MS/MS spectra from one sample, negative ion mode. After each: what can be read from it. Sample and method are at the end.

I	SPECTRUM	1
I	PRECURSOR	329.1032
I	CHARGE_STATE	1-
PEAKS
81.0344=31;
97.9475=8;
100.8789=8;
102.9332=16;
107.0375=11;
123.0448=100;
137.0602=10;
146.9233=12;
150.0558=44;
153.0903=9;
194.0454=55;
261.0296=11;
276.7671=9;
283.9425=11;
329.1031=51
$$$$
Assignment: Tentative composition C18H17O6-. Retention 7.3 min. CE 35.

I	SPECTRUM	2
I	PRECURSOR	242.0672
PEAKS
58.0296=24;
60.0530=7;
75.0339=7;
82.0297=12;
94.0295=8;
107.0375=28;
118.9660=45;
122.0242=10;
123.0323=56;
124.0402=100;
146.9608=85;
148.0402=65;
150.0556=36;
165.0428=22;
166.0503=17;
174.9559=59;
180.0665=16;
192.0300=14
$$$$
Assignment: Ion C10H12NO6-, likely [M-H]- of C10H13NO6; structure open. Retention 7.3 min. CE 35.
Peaks:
58.0296 C2H4NO-
82.0297 C4H4NO-
94.0295 C5H4NO-
107.0375 C6H5NO-•
122.0242 C6H4NO2-
123.0323 C6H5NO2-•
124.0402 C6H6NO2-
148.0402 C8H6NO2-
150.0556 C8H8NO2-
165.0428 C8H7NO3-•
166.0503 C8H8NO3-
180.0665 C9H10NO3-
192.0300 C9H6NO4-

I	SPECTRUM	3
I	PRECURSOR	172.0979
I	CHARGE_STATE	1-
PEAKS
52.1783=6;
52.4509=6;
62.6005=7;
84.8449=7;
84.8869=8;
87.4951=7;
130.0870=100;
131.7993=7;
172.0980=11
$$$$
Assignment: Ion C8H14NO3-, likely [M-H]- of C8H15NO3; structure open. Class: Carboxylic acids and derivatives. This scan alone may not settle the call. Retention 7.5 min. CE 35.
Ranked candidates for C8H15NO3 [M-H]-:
6-Acetamidohexanoic acid, CC(=O)NCCCCCC(=O)O (0.27)
N-acetyl-l-leucine, CC(=O)NC(CC(C)C)C(=O)O (0.07)
N-Acetyl-allo-isoleucine, CCC(C)C(NC(C)=O)C(=O)O (0.05)
something else (0.61)
Peaks:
130.0870 C6H12NO2-
172.0980 C8H14NO3- precursor

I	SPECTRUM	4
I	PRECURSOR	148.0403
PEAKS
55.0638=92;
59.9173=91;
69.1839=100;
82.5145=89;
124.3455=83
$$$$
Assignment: Tentative composition C8H6NO2-. This scan alone may not settle the call. Much of the strong signal is not assigned to this ion. Retention 7.6 min. CE 35.

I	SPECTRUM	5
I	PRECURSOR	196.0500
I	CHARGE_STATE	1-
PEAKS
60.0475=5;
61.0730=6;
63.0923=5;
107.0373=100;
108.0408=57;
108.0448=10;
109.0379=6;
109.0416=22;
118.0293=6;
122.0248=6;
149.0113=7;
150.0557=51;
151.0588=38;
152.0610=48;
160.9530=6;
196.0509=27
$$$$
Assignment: Formula: undetermined. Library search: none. Retention 7.6 min. CE 35.

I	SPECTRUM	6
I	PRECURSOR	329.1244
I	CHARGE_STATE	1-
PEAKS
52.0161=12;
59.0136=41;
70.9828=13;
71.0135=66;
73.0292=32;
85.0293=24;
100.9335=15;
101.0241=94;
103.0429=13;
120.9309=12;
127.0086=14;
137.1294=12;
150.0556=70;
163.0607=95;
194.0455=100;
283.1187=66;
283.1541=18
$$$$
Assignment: The ion is C15H21O8-. Retention 7.7 min. CE 35.
Peaks:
59.0136 C2H3O2-
71.0135 C3H3O2-
73.0292 C3H5O2-
85.0293 C4H5O2-
101.0241 C4H5O3-
163.0607 C6H11O5-
283.1187 C14H19O6-

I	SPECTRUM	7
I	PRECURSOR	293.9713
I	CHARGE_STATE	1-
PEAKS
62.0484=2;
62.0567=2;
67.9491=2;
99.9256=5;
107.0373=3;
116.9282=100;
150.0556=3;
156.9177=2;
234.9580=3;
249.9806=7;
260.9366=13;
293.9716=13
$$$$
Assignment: Reads as inorganic or metal-containing ion. Retention 7.7 min. CE 35.

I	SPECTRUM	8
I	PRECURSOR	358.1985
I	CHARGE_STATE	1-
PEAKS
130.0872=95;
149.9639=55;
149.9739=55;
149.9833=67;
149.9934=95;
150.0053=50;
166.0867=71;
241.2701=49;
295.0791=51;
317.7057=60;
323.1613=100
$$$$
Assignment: Ion C16H28N3O6-, likely [M-H]- of C16H29N3O6; structure open. This scan alone may not settle the call. Retention 7.8 min. CE 35.
Peaks:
130.0872 C6H12NO2-
166.0867 C9H12NO2-
323.1613 C16H23N2O5-

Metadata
Sample origin: Homo sapiens
Instrument: Thermo Fusion Tribrid Orbitrap
Preparation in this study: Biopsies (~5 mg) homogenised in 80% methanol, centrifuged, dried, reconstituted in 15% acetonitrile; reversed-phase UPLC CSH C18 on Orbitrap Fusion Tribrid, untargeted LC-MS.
Sample: treatment: after FMT-AID; clinical group: ulcerative colitis; material: colon biopsy; chromatography: Reversed phase; ACQUITY UPLC CSH C18 (100 x 1 mm, 1.7 um); factor: Post-FMT
Title: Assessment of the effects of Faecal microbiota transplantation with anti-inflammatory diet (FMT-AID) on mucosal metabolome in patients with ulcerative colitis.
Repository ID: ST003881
